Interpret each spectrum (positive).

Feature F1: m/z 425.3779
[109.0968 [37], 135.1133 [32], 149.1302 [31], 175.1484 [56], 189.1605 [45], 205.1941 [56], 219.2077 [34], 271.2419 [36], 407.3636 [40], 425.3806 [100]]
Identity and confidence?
Ion formula C30H49O+; adduct and structure open. tR 403 s.

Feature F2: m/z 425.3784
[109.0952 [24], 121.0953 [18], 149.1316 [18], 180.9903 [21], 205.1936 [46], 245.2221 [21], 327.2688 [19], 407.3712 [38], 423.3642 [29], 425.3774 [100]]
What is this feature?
Ion formula C30H49O+; adduct and structure open. tR 404 s.

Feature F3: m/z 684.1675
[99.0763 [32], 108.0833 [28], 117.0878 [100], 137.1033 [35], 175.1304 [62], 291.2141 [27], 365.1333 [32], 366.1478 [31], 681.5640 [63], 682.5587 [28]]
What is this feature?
No confident match or formula. tR 409 s.

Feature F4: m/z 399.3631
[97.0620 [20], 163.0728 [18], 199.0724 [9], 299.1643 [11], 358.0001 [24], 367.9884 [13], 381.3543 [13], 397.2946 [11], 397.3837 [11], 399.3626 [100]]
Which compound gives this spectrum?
Best ion formula, uncertain: C28H47O+. This scan alone may not settle the call. tR 418 s.

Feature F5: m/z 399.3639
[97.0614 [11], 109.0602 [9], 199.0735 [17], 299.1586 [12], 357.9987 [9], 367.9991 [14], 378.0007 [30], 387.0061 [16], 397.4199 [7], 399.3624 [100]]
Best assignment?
Best ion formula, uncertain: C28H47O+. This scan alone may not settle the call. tR 419 s.

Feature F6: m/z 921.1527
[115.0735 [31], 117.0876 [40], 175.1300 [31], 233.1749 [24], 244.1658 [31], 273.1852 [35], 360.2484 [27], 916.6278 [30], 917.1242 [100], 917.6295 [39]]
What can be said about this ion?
No confident match or formula. tR 425 s.

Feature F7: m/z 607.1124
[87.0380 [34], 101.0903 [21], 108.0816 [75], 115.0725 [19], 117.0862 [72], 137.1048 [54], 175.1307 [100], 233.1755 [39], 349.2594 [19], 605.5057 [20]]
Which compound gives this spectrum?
By mass alone: 108.0816 C7H10N+. tR 428 s.

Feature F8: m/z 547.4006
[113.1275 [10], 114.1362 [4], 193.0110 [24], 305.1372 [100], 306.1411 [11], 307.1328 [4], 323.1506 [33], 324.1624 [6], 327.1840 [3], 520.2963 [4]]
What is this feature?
Likely formula C33H54O6 ([M+H]+, ion C33H55O6+). Class: Benzene and substituted derivatives. Confidence 0.92. tR 432 s.
Ranked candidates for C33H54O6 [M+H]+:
Tris(2-ethylhexyl)trimellitate, CCCCC(CC)COC(=O)c1ccc(C(=O)OCC(CC)CCCC)c(C(=O)OCC(CC)CCCC)c1 (0.30)
trioctyl benzene-1,2,4-tricarboxylate, CCCCCCCCOC(=O)c1ccc(C(=O)OCCCCCCCC)c(C(=O)OCCCCCCCC)c1 (0.14)
tris(6-methylheptyl) benzene-1,2,4-tricarboxylate, CC(C)CCCCCOC(=O)c1ccc(C(=O)OCCCCCC(C)C)c(C(=O)OCCCCCC(C)C)c1 (0.09)
trioctan-2-yl benzene-1,2,4-tricarboxylate, CCCCCCC(C)OC(=O)c1ccc(C(=O)OC(C)CCCCCC)c(C(=O)OC(C)CCCCCC)c1 (0.04)
none of these (0.43)
Assigned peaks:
193.0110 = C9H5O5+
305.1372 = C17H21O5+
323.1506 = C17H23O6+

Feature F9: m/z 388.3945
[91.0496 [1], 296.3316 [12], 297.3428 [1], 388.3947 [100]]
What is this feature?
Likely N-Benzyldimethylstearyl ammonium, CCCCCCCCCCCCCCCCCC[N+](C)(C)Cc1ccccc1 or a close isomer (C27H50N, [M]+). Class: Benzene and substituted derivatives. Confidence 0.78. tR 437 s.
Ranked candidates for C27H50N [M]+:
N-Benzyldimethylstearyl ammonium, CCCCCCCCCCCCCCCCCC[N+](C)(C)Cc1ccccc1 (0.40)
benzyl-dipropyl-tetradecylazanium, CCCCCCCCCCCCCC[N+](CCC)(CCC)Cc1ccccc1 (0.04)
none of these (0.56)
Assigned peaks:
296.3316 = C20H42N+ loss of C7H8
388.3947 = C27H50N+ (precursor)

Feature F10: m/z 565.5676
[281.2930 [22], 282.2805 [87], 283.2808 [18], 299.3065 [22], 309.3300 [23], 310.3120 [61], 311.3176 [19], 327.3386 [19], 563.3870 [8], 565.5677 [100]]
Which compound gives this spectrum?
Likely N-[2-(hexadecanoylamino)ethyl]octadecanamide, CCCCCCCCCCCCCCCCCC(=O)NCCNC(=O)CCCCCCCCCCCCCCC or a close isomer (C36H72N2O2, [M+H]+). Confidence 0.70. tR 440 s.
Ranked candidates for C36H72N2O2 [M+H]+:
N-[2-(hexadecanoylamino)ethyl]octadecanamide, CCCCCCCCCCCCCCCCCC(=O)NCCNC(=O)CCCCCCCCCCCCCCC (0.70)
none of these (0.30)
Assigned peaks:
281.2930 = C18H37N2+
282.2805 = C18H36NO+
299.3065 = C18H39N2O+
310.3120 = C20H40NO+
327.3386 = C20H43N2O+
565.5677 = C36H73N2O2+ (precursor)

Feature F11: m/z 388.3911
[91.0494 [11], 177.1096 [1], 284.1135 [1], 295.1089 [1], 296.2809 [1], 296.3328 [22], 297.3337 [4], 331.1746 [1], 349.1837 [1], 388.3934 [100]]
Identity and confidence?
Tentatively N-Benzyldimethylstearyl ammonium, CCCCCCCCCCCCCCCCCC[N+](C)(C)Cc1ccccc1 or a related isomer (C27H50N, [M]+). Confidence 0.61. tR 441 s.
Ranked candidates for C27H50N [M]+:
N-Benzyldimethylstearyl ammonium, CCCCCCCCCCCCCCCCCC[N+](C)(C)Cc1ccccc1 (0.23)
none of these (0.77)
Assigned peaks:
296.3328 = C20H42N+ loss of C7H8
388.3934 = C27H50N+ (precursor)

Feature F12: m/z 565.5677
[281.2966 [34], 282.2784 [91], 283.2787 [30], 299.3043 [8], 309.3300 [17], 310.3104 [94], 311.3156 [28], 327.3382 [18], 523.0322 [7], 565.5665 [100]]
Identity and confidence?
Likely N-[2-(hexadecanoylamino)ethyl]octadecanamide, CCCCCCCCCCCCCCCCCC(=O)NCCNC(=O)CCCCCCCCCCCCCCC or a close isomer (C36H72N2O2, [M+H]+). Confidence 0.71. tR 441 s.
Ranked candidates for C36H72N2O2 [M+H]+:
N-[2-(hexadecanoylamino)ethyl]octadecanamide, CCCCCCCCCCCCCCCCCC(=O)NCCNC(=O)CCCCCCCCCCCCCCC (0.71)
none of these (0.29)
Assigned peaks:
281.2966 = C18H37N2+
282.2784 = C18H36NO+
299.3043 = C18H39N2O+
310.3104 = C20H40NO+
327.3382 = C20H43N2O+
565.5665 = C36H73N2O2+ (precursor)

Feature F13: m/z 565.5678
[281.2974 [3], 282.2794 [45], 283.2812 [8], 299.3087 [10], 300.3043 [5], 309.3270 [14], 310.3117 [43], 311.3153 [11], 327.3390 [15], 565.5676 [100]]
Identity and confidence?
Likely N-[2-(hexadecanoylamino)ethyl]octadecanamide, CCCCCCCCCCCCCCCCCC(=O)NCCNC(=O)CCCCCCCCCCCCCCC or a close isomer (C36H72N2O2, [M+H]+). Confidence 0.71. tR 442 s.
Ranked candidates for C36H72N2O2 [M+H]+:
N-[2-(hexadecanoylamino)ethyl]octadecanamide, CCCCCCCCCCCCCCCCCC(=O)NCCNC(=O)CCCCCCCCCCCCCCC (0.71)
none of these (0.29)
Assigned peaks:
282.2794 = C18H36NO+
309.3270 = C20H41N2+
310.3117 = C20H40NO+
327.3390 = C20H43N2O+
565.5676 = C36H73N2O2+ (precursor)

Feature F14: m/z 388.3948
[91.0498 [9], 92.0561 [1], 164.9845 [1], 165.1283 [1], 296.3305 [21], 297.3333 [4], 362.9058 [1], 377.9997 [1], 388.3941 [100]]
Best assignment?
Likely N-Benzyldimethylstearyl ammonium, CCCCCCCCCCCCCCCCCC[N+](C)(C)Cc1ccccc1 or a close isomer (C27H50N, [M]+). Class: Benzene and substituted derivatives. This scan alone may not settle the call. Confidence 0.82. tR 442 s.
Ranked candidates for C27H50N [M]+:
N-Benzyldimethylstearyl ammonium, CCCCCCCCCCCCCCCCCC[N+](C)(C)Cc1ccccc1 (0.31)
benzyl-methyl-octyl-undecylazanium, CCCCCCCCCCC[N+](C)(CCCCCCCC)Cc1ccccc1 (0.06)
benzyl-dimethyl-octadecan-3-ylazanium, CCCCCCCCCCCCCCCC(CC)[N+](C)(C)Cc1ccccc1 (0.03)
benzyl-dimethyl-octadecan-2-ylazanium, CCCCCCCCCCCCCCCCC(C)[N+](C)(C)Cc1ccccc1 (0.03)
none of these (0.57)
Assigned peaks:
296.3305 = C20H42N+ loss of C7H8
388.3941 = C27H50N+ (precursor)

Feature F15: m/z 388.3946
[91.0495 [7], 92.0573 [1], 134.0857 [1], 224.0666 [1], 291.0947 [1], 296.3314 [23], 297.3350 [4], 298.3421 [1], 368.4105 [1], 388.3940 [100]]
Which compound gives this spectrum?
Likely N-Benzyldimethylstearyl ammonium, CCCCCCCCCCCCCCCCCC[N+](C)(C)Cc1ccccc1 or a close isomer (C27H50N, [M]+). Class: Benzene and substituted derivatives. This scan alone may not settle the call. Confidence 0.82. tR 443 s.
Ranked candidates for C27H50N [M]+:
N-Benzyldimethylstearyl ammonium, CCCCCCCCCCCCCCCCCC[N+](C)(C)Cc1ccccc1 (0.31)
benzyl-methyl-octyl-undecylazanium, CCCCCCCCCCC[N+](C)(CCCCCCCC)Cc1ccccc1 (0.06)
benzyl-dimethyl-octadecan-3-ylazanium, CCCCCCCCCCCCCCCC(CC)[N+](C)(C)Cc1ccccc1 (0.03)
benzyl-dimethyl-octadecan-2-ylazanium, CCCCCCCCCCCCCCCCC(C)[N+](C)(C)Cc1ccccc1 (0.03)
none of these (0.57)
Assigned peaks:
296.3314 = C20H42N+ loss of C7H8
388.3940 = C27H50N+ (precursor)

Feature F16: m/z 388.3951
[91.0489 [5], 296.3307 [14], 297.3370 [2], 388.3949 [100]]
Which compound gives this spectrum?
Likely N-Benzyldimethylstearyl ammonium, CCCCCCCCCCCCCCCCCC[N+](C)(C)Cc1ccccc1 or a close isomer (C27H50N, [M]+). Class: Benzene and substituted derivatives. This scan alone may not settle the call. Confidence 0.82. tR 444 s.
Ranked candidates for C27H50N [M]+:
N-Benzyldimethylstearyl ammonium, CCCCCCCCCCCCCCCCCC[N+](C)(C)Cc1ccccc1 (0.31)
benzyl-methyl-octyl-undecylazanium, CCCCCCCCCCC[N+](C)(CCCCCCCC)Cc1ccccc1 (0.06)
benzyl-dimethyl-octadecan-3-ylazanium, CCCCCCCCCCCCCCCC(CC)[N+](C)(C)Cc1ccccc1 (0.03)
benzyl-dimethyl-octadecan-2-ylazanium, CCCCCCCCCCCCCCCCC(C)[N+](C)(C)Cc1ccccc1 (0.03)
none of these (0.57)
Assigned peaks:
296.3307 = C20H42N+ loss of C7H8
388.3949 = C27H50N+ (precursor)

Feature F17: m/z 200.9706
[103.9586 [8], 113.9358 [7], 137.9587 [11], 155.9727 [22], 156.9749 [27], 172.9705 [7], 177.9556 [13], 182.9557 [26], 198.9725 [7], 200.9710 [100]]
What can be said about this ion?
Likely inorganic or metal-containing ion. This scan alone may not settle the call. Confidence 0.75. tR 447 s.

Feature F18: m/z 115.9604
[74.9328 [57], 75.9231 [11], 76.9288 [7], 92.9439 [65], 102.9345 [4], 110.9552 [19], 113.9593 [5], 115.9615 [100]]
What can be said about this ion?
Likely inorganic or metal-containing ion. Confidence 0.80. tR 447 s.

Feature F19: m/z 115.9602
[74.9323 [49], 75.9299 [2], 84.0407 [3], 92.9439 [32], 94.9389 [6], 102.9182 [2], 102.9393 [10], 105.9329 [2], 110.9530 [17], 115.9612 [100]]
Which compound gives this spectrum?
Likely inorganic or metal-containing ion. Confidence 0.80. tR 448 s.

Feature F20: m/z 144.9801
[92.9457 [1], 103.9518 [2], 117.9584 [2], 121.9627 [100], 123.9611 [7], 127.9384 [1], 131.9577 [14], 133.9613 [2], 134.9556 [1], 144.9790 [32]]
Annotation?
Likely inorganic or metal-containing ion. Confidence 0.80. tR 449 s.

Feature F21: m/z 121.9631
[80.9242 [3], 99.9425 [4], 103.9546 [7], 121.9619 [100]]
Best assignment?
Likely inorganic or metal-containing ion. This scan alone may not settle the call. Confidence 0.78. tR 450 s.

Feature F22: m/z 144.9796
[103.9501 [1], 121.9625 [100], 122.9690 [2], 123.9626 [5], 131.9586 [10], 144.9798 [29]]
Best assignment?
Likely inorganic or metal-containing ion. This scan alone may not settle the call. Confidence 0.78. tR 450 s.

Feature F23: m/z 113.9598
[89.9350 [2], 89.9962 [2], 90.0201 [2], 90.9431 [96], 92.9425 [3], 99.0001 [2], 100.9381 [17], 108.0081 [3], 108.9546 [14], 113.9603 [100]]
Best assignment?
Likely inorganic or metal-containing ion. This scan alone may not settle the call. Confidence 0.76. tR 452 s.

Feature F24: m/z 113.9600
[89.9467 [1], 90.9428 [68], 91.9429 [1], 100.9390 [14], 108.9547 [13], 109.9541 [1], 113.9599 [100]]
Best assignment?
Likely inorganic or metal-containing ion. Confidence 0.80. tR 454 s.

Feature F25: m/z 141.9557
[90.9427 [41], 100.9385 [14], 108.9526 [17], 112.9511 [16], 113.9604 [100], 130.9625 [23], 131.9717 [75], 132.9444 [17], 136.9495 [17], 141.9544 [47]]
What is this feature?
Likely inorganic or metal-containing ion. Confidence 0.80. tR 454 s.

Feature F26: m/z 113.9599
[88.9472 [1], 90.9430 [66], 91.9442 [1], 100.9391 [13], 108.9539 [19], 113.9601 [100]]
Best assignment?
Likely inorganic or metal-containing ion. Confidence 0.80. tR 455 s.

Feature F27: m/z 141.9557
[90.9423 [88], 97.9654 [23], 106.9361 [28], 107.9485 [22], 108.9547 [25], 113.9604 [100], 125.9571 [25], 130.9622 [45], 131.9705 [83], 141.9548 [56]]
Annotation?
Likely inorganic or metal-containing ion. Confidence 0.80. tR 455 s.

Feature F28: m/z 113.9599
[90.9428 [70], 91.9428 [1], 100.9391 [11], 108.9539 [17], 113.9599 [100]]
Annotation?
Likely inorganic or metal-containing ion. Confidence 0.80. tR 456 s.

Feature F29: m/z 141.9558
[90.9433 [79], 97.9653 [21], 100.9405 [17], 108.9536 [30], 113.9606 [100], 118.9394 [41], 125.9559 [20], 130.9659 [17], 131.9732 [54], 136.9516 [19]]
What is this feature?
Likely inorganic or metal-containing ion. Confidence 0.80. tR 456 s.

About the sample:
Organism or sample type: Homo sapiens
Acquired on: maXis
Material: skin
Clinical group: healthy
Study: DrugMetabolism
